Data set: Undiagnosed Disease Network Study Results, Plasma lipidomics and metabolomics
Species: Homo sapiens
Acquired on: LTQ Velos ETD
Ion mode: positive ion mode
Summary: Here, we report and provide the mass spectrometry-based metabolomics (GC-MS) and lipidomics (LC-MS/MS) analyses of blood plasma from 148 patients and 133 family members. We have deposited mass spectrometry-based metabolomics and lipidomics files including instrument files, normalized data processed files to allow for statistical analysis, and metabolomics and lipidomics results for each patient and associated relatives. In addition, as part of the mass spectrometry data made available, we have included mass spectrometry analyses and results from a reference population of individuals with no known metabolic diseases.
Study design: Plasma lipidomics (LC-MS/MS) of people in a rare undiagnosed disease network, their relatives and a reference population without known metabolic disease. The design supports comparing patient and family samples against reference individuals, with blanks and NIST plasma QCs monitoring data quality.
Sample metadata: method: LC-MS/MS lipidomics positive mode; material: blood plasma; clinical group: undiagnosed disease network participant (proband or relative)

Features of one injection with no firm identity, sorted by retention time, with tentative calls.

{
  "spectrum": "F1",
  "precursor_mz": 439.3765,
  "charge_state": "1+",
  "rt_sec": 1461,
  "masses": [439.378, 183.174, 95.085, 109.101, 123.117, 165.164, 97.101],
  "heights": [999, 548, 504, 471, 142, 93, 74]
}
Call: Best ion formula, uncertain: C27H51O4+. Likely class: Glycerolipids. (p = 0.80)

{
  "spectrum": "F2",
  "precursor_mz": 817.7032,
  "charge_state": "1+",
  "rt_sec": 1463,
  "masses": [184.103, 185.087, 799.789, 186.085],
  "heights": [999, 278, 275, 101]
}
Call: Best ion formula, uncertain: C47H96N2O6P+. The selected precursor is its M+2 isotope peak.

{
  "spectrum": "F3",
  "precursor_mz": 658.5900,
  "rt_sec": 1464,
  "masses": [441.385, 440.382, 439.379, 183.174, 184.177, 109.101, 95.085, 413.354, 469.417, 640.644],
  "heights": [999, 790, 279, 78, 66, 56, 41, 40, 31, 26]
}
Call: Best ion formula, uncertain: C39H78NO6+. The selected precursor is its M+2 isotope peak.
